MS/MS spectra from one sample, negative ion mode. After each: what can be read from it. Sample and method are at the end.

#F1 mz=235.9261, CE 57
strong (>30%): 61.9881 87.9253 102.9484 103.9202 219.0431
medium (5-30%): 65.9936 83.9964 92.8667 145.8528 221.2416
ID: Reads as inorganic or metal-containing ion. A better scan would help confirm this. Estimated probability 0.78. RT 7.5 min.

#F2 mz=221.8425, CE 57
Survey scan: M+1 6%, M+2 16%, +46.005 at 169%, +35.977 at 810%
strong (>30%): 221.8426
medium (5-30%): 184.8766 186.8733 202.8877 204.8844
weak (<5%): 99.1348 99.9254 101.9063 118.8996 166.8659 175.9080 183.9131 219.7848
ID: Reads as inorganic or metal-containing ion. Estimated probability 0.80. RT 7.1 min.

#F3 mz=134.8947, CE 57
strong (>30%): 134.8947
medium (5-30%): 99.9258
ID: Reads as inorganic or metal-containing ion. A better scan would help confirm this. Estimated probability 0.78. RT 6.8 min.

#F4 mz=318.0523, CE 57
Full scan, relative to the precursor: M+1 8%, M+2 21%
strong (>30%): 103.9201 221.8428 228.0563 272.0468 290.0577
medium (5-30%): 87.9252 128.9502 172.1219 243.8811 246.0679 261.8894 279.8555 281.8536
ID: Precursor loses CO to 290.0577, CH2O2 to 272.0468. RT 6.8 min.

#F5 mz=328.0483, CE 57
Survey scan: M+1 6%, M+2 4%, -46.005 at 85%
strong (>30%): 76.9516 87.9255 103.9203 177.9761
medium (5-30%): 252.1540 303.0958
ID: Reads as inorganic or metal-containing ion. Estimated probability 0.65. RT 8.1 min.

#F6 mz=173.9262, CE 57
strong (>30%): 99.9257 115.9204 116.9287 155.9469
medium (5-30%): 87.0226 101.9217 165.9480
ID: Reads as metal adduct ion. Estimated probability 0.86. RT 7.9 min.

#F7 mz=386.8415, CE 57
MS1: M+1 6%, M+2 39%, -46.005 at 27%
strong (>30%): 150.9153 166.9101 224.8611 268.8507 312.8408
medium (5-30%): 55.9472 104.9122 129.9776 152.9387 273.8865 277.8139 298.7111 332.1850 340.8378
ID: Reads as inorganic or metal-containing ion. Estimated probability 0.80. RT 7.1 min.

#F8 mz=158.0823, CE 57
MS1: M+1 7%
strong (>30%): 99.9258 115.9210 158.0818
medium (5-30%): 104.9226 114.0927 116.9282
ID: Reads as inorganic or metal-containing ion. Estimated probability 0.80. RT 7.3 min.

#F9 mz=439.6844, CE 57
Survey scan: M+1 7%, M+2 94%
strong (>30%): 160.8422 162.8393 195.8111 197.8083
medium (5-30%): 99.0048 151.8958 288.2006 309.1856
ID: Reads as inorganic or metal-containing ion. Estimated probability 0.80. RT 6.7 min.

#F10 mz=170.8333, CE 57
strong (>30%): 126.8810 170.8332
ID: Reads as inorganic or metal-containing ion. Estimated probability 0.65. RT 7.3 min.

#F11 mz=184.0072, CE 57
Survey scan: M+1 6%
strong (>30%): 141.0013 [C6H5O2S-] 184.0071 [precursor]
medium (5-30%): 63.9623 143.9218 179.2133
ID: Ion C7H6NO3S-, likely [M-H]- of C7H7NO3S; structure open. Estimated probability 0.89. RT 7.7 min.
Structure candidates for C7H7NO3S [M-H]-, most likely first: 3-(benzenesulfonyl)oxaziridine, O=S(=O)(c1ccccc1)C1NO1: 30%; 4-(oxaziridin-3-yl)benzenesulfinic acid, O=S(O)c1ccc(C2NO2)cc1: 9%; 3-(6-sulfonylcyclohexa-2,4-dien-1-yl)oxaziridine, O=S(=O)=C1C=CC=CC1C1NO1: 6%; not listed: 55%

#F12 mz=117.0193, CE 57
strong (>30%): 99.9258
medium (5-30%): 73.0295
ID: Ion C4H5O4-, likely [M-H]- of C4H6O4; structure open. The spectrum may be mixed. RT 7.6 min.

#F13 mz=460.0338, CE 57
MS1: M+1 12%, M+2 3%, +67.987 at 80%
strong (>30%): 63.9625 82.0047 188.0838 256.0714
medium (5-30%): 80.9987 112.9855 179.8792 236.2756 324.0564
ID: Candidate ion formulas, none certain: C12H18N3O12S2- (score 0.14, explains 89%). RT 7.7 min.

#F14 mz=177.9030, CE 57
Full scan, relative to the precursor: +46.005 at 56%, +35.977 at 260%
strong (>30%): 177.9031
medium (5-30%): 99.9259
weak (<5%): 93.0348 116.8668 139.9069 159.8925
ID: Reads as inorganic or metal-containing ion. Estimated probability 0.65. RT 7.0 min.

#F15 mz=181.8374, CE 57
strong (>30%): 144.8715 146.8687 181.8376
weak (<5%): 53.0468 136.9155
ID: Reads as inorganic or metal-containing ion. Estimated probability 0.65. RT 6.7 min.

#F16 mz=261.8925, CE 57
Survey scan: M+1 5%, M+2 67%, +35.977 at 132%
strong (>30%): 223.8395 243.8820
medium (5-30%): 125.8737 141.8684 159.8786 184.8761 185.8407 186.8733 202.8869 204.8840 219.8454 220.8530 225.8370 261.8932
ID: Reads as inorganic or metal-containing ion. Estimated probability 0.80. RT 6.8 min.

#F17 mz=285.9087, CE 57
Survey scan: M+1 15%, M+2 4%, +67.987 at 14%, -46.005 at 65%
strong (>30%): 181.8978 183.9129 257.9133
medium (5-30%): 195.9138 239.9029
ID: Reads as inorganic or metal-containing ion. Estimated probability 0.80. RT 7.6 min.

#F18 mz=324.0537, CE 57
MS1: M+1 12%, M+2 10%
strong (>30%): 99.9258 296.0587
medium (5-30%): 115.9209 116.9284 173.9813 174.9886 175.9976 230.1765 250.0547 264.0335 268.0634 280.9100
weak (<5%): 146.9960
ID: Precursor loses CO to 296.0587, C2H4O2 to 264.0335. RT 8.1 min.

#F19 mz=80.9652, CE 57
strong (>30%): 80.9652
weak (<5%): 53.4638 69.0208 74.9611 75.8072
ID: Best ion formula, uncertain: HO3S-. Possibly formed in the source. RT 7.5 min.

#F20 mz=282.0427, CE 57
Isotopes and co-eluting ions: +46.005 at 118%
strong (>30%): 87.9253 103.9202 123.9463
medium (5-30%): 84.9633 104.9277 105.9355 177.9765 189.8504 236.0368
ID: Reads as inorganic or metal-containing ion. Estimated probability 0.65. RT 8.1 min.

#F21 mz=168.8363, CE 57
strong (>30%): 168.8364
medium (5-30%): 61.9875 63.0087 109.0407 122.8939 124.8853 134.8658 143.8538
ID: Reads as inorganic or metal-containing ion. Estimated probability 0.80. RT 7.2 min.

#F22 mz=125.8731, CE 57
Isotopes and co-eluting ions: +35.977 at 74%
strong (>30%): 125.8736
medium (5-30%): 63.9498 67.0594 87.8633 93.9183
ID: Reads as inorganic or metal-containing ion. Estimated probability 0.65. RT 6.7 min.

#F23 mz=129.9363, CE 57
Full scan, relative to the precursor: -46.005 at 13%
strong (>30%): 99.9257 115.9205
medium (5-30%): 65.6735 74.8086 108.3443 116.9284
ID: Reads as metal adduct ion. Estimated probability 0.66. RT 6.8 min.

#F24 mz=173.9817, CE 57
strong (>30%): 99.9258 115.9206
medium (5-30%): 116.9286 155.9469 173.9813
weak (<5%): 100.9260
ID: Reads as inorganic or metal-containing ion. Estimated probability 0.80. RT 8.1 min.

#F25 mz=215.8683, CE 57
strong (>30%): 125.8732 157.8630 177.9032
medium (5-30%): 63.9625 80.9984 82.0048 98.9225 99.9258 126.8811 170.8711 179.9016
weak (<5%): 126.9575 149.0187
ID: Reads as inorganic or metal-containing ion. Estimated probability 0.80. RT 6.7 min.

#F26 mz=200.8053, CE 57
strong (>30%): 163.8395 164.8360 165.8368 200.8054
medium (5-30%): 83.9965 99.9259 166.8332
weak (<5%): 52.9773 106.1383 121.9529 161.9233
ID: Reads as inorganic or metal-containing ion. Estimated probability 0.80. RT 6.7 min.

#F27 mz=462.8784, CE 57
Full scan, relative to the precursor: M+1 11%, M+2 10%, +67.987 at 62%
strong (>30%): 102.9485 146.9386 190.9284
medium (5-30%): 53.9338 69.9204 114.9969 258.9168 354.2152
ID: Reads as inorganic or metal-containing ion. Estimated probability 0.80. RT 7.8 min.

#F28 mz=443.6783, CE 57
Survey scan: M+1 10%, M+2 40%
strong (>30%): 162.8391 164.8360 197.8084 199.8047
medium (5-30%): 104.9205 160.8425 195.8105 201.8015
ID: Reads as inorganic or metal-containing ion. Estimated probability 0.65. RT 6.7 min.

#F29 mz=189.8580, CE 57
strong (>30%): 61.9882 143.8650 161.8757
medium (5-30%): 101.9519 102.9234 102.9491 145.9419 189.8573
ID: Reads as inorganic or metal-containing ion. Estimated probability 0.80. RT 8.0 min.

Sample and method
Mass spectrometer: Thermo Q Exactive HF hybrid Orbitrap
Run type: blank
Title: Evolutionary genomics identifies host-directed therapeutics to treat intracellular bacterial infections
